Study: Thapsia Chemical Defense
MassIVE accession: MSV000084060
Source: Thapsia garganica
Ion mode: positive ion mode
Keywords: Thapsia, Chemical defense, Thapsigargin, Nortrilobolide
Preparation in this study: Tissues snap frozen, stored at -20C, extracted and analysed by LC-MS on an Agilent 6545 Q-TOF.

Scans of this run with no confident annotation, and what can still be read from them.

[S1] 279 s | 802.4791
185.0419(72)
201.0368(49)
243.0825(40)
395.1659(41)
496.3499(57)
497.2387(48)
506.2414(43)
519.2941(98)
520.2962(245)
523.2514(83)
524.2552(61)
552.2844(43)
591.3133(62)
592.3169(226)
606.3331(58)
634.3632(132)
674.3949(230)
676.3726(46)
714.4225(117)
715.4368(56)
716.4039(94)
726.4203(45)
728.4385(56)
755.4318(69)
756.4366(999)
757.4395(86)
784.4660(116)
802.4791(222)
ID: Losses from the precursor: H2O to 784.4660, C2H6O to 756.4366.

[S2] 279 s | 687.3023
253.1353(101)
430.1769(129)
481.2206(70)
493.1881(118)
506.2001(66)
519.2421(73) = C25H35N4O8+
521.2196(161)
523.1991(71)
525.2491(88) = C31H33N4O4+
531.2033(84)
545.2169(113) = C32H33O8+
549.2146(72)
551.2311(92) = C32H31N4O5+
551.2643(113)
553.2086(999)
553.2427(453)
562.2222(68) = C35H32NO6+
563.2264(135) = C32H35O9+
565.2028(120) = C29H31N3O9+•
567.2230(72) = C32H31N4O6+
568.2326(108) = C34H34NO7+
568.2630(121) = C30H38N3O8+
579.2192(116) = C30H33N3O9+•
579.2642(120) = C36H37NO6+•
581.2407(127) = C33H33N4O6+
595.2581(98) = C34H35N4O6+
623.2415(74) = C36H35N2O8+
637.2570(71)
ID: C37H43N4O9+; most likely C37H42N4O9 as [M+H]+. No structure assigned.

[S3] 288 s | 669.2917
587.2269(81) = C35H31N4O5+
619.2551(415) = C36H35N4O6+
620.2562(24)
637.2653(999) = C36H37N4O7+
638.2678(67)
669.2917(572) = precursor
ID: Best ion formula, uncertain: C37H41N4O8+.

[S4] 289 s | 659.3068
313.1162(75) = C17H17N2O4+
342.1581(96) = C22H20N3O+
370.1549(347) = C23H20N3O2+
372.1702(78) = C23H22N3O2+
402.1828(87)
430.1753(414) = C25H24N3O4+
448.1867(75)
460.1894(81)
461.1963(94) = C28H29O6+
489.1921(96) = C29H29O7+
503.2062(82) = C30H31O7+
505.1868(83) = C29H29O8+
507.2033(94)
520.2122(115) = C33H30NO5+
521.2195(155)
531.2020(94) = C31H31O8+
533.1802(77)
535.2342(205)
536.2397(139)
551.2249(77)
551.2654(115)
552.2709(142)
553.2429(93) = C32H33N4O5+
563.2285(999) = C33H31N4O5+
564.2343(187)
580.2315(100) = C35H34NO7+
595.2591(113)
599.2240(79)
ID: C36H43N4O8+; most likely C36H42N4O8 as [M+H]+. No structure assigned. Likely class: Tetrapyrroles and derivatives.
Candidates for C36H42N4O8 [M+H]+, with the chance of each: 0.10 CCc1c(C)c2[nH]c1=Cc1[nH]c(c(C(=O)OC)c1C)C(CC(=O)OC)=C1NC(=Cc3[nH]c(c(C(=O)O)c3C)C=2)C(C)C1CCC(=O)OC; 0.90 something else

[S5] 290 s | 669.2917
587.2287(81) = C35H31N4O5+
619.2550(381) = C36H35N4O6+
620.2560(24)
637.2661(999) = C36H37N4O7+
638.2692(69)
669.2924(541) = precursor
ID: Best ion formula, uncertain: C37H41N4O8+.

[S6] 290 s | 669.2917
543.2391(43)
587.2297(479) = C35H31N4O5+
588.2324(31)
619.2560(999) = C36H35N4O6+
620.2592(66)
637.2667(320) = C36H37N4O7+
669.3008(24)
ID: Best ion formula, uncertain: C37H41N4O8+.

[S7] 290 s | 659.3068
344.1730(81) = C22H22N3O+
370.1545(213) = C23H20N3O2+
402.1838(147)
430.1748(292) = C25H24N3O4+
462.2045(74)
463.2103(64)
479.2445(98) = C30H31N4O2+
493.2187(93)
503.2059(61) = C30H31O7+
505.1875(73) = C29H29O8+
508.2477(63) = C33H34NO4+
520.2159(69)
521.2158(131) = C30H33O8+
535.2342(228)
536.2417(199)
551.2654(66)
552.2721(147)
553.2447(61) = C32H33N4O5+
553.2693(61) = C34H37N2O5+
562.2186(98)
563.2281(999) = C33H31N4O5+
564.2343(152)
565.2063(96)
567.2611(63) = C33H35N4O5+
568.2639(62)
580.2326(61) = C35H34NO7+
595.2560(105) = C34H35N4O6+
599.2263(132) = C33H33N3O8+•
ID: C36H43N4O8+; most likely C36H42N4O8 as [M+H]+. No structure assigned. Likely class: Tetrapyrroles and derivatives.
Candidates for C36H42N4O8 [M+H]+, with the chance of each: 0.10 CCc1c(C)c2[nH]c1=Cc1[nH]c(c(C(=O)OC)c1C)C(CC(=O)OC)=C1NC(=Cc3[nH]c(c(C(=O)O)c3C)C=2)C(C)C1CCC(=O)OC; 0.90 something else

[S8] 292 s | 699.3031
316.1932(20)
580.2664(175)
581.2733(28)
603.2260(54) = C35H31N4O6+
607.2545(21)
617.2379(54) = C36H33N4O6+
635.2510(108) = C36H35N4O7+
649.2652(169) = C37H37N4O7+
655.3038(25)
667.2746(999) = C37H39N4O8+
667.4012(23)
668.2789(108)
699.3020(176) = precursor
ID: C38H43N4O9+; most likely C38H42N4O9 as [M+H]+. No structure assigned. Likely class: Tetrapyrroles and derivatives.
Candidates for C38H42N4O9 [M+H]+, with the chance of each: 0.11 COC(=O)CCC1=C(CC(=O)OC)c2cc3[nH]c(cc4nc(cc5[nH]c(cc1n2)c(CCC(=O)OC)c5CC(=O)OC)C(C)(C)C4=O)c(C)c3C; 0.07 COC(=O)CCC1=C(CC(=O)OC)c2cc3[nH]c(cc4nc(cc5[nH]c(cc1n2)c(CCC(=O)OC)c5CC(=O)OC)C(=O)C4(C)C)c(C)c3C; 0.82 something else

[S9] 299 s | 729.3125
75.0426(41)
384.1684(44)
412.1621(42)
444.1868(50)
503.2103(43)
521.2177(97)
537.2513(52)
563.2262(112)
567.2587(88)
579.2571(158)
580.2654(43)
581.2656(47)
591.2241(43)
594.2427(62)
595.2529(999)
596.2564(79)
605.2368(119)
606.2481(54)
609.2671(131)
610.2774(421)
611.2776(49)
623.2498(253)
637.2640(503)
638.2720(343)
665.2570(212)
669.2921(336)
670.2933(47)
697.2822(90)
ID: Losses from the precursor: C2H4O2 to 669.2921. Tentative formulas, best first: C39H45N4O10+ (100% of fragment height).

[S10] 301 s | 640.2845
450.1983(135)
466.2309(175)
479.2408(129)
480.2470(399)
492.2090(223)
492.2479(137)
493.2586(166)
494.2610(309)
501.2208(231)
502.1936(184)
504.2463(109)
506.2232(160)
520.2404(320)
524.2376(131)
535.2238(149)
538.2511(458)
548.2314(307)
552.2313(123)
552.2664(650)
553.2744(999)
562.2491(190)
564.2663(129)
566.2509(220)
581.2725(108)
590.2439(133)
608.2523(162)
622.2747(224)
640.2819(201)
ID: Losses from the precursor: H2O to 622.2747.

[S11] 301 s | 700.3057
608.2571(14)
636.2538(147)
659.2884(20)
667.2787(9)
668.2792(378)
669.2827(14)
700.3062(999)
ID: C38H43N4O9+; most likely C38H42N4O9 as [M+H]+. No structure assigned. Likely class: Tetrapyrroles and derivatives. What was isolated is the M+1 isotope of that ion.

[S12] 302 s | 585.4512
43.0530(224) = C3H7+
55.0537(233) = C4H7+
57.0326(330) = C3H5O+
67.0533(712) = C5H7+
69.0694(370) = C5H9+
79.0538(458) = C6H7+
81.0692(986) = C6H9+
83.0852(241) = C6H11+
93.0694(533) = C7H9+
95.0846(999) = C7H11+
105.0689(445) = C8H9+
107.0849(621) = C8H11+
109.1003(824) = C8H13+
119.0836(393)
121.1000(415) = C9H13+
123.1167(327) = C9H15+
133.1005(696) = C10H13+
135.1166(582) = C10H15+
143.0834(224)
145.1000(354) = C11H13+
149.1325(612) = C11H17+
157.0998(260) = C12H13+
159.1148(366)
161.1313(287) = C12H17+
171.1153(314) = C13H15+
173.1315(473) = C13H17+
175.1479(222) = C13H19+
215.1791(260) = C16H23+
ID: Best ion formula, uncertain: C37H61O5+.

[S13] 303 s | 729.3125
75.0429(45) = C3H7O2+
443.2770(19)
579.2614(21)
606.2438(14)
610.2805(18)
623.2488(73) = C35H35N4O7+
637.2662(42) = C36H37N4O7+
638.2719(123)
655.2786(46) = C36H39N4O8+
665.2591(145) = C37H37N4O8+
666.2540(19)
669.2911(249) = C37H41N4O8+
697.2863(707) = C38H41N4O9+
697.8777(15)
698.2901(109)
729.3124(999) = precursor
ID: Best ion formula, uncertain: C39H45N4O10+. Likely class: Tetrapyrroles and derivatives.
Candidates for C39H44N4O10 [M+H]+, with the chance of each: 0.11 COCC1=C(C)C2=CC3=C(O)C(C)(C)C(=CC4=NC(=CC5=NC(=CC1=N2)C(CC(=O)OC)=C5CCC(=O)OC)C(CCC(=O)OC)=C4CC(=O)OC)N3; 0.10 COCC1=C(C)C2=NC1=CC1=NC(=CC3=NC(=CC4=C(O)C(C)(C)C(=C2)N4)C(CC(=O)OC)=C3CCC(=O)OC)C(CCC(=O)OC)=C1CC(=O)OC; 0.06 COC(=O)CCC1c2nc(cc3[nH]c(cc4[nH]c(cc5nc(c2CC(=O)OC)C(C(=O)OC)=C5C)c(CC(=O)OC)c4C)c(CC(=O)OC)c3C)C1C (in silico); 0.73 something else

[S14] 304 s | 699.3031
471.2166(76)
487.2124(93)
488.2186(76)
499.2120(131) = C31H31O6+
501.1906(188) = C30H29O7+
515.2073(534) = C31H31O7+
516.2150(604)
517.2221(178)
519.2372(79) = C32H31N4O3+
531.2369(108)
533.2177(264)
543.2023(103) = C32H31O8+
547.2333(383)
548.2391(101)
549.2477(85)
557.2185(156)
561.2123(83) = C32H33O9+
573.2488(76)
575.2284(586) = C33H35O9+
576.2348(99)
579.2596(185)
580.2668(84)
593.2383(97) = C34H33N4O6+
607.2545(314) = C35H35N4O6+
608.2607(66)
617.2379(194) = C36H33N4O6+
635.2494(999) = C36H35N4O7+
636.2540(107)
ID: C38H43N4O9+; most likely C38H42N4O9 as [M+H]+. No structure assigned. Likely class: Tetrapyrroles and derivatives.

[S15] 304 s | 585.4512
93.0703(37) = C7H9+
107.0843(36) = C8H11+
109.1001(45) = C8H13+
133.0996(44)
135.1163(91) = C10H15+
147.1159(59) = C11H15+
149.1316(38) = C11H17+
157.1024(34)
161.1308(37)
179.1776(35)
187.1471(36) = C14H19+
227.1780(35) = C17H23+
231.1736(43) = C16H23O+
241.1937(36) = C18H25+
247.2030(30)
269.2230(29)
307.2254(100) = C19H31O3+
309.2423(60) = C19H33O3+
333.2423(45) = C21H33O3+
335.2572(125) = C21H35O3+
337.2697(47)
417.3053(29)
461.3243(47) = C28H45O5+
475.3397(32) = C29H47O5+
493.4054(41) = C34H53O2+
511.4168(68) = C34H55O3+
567.4392(217) = C37H59O4+
585.4506(999) = precursor
ID: Best ion formula, uncertain: C37H61O5+.

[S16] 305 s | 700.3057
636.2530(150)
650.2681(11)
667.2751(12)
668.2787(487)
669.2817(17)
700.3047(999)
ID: C38H43N4O9+; most likely C38H42N4O9 as [M+H]+. No structure assigned. Likely class: Tetrapyrroles and derivatives. What was isolated is the M+1 isotope of that ion.

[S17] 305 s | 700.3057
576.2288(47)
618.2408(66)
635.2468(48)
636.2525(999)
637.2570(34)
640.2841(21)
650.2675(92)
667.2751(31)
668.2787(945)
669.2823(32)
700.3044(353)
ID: C38H43N4O9+; most likely C38H42N4O9 as [M+H]+. No structure assigned. Likely class: Tetrapyrroles and derivatives. What was isolated is the M+1 isotope of that ion.

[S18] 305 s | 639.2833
420.2317(35)
465.2285(183)
479.2433(50)
480.2503(96)
493.2588(23)
503.2430(122)
521.2531(83)
537.2501(44) = C32H33N4O4+
547.2339(41) = C33H31N4O4+
552.2722(30)
565.2443(999) = C33H33N4O5+
566.2471(79)
580.2657(30)
639.2794(31) = precursor
ID: Best ion formula, uncertain: C36H39N4O7+.

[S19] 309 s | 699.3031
253.1336(38)
507.2394(105)
515.2083(67)
516.2152(104)
517.2224(36)
521.2549(55)
529.2244(55)
533.2190(46)
537.2475(37)
542.1948(49)
547.2343(61)
548.2420(86) = C35H34NO5+
552.2722(41)
557.2185(133)
565.2458(77)
573.2510(137)
575.2293(73)
579.2603(141)
580.2691(999) = C36H38NO6+
581.2723(72)
585.2141(132)
593.2388(47) = C34H33N4O6+
607.2542(71) = C35H35N4O6+
617.2402(463) = C36H33N4O6+
618.2428(50)
635.2521(89) = C36H35N4O7+
649.2657(89) = C37H37N4O7+
667.2779(41) = C37H39N4O8+
ID: C38H43N4O9+; most likely C38H42N4O9 as [M+H]+. No structure assigned. Likely class: Tetrapyrroles and derivatives.
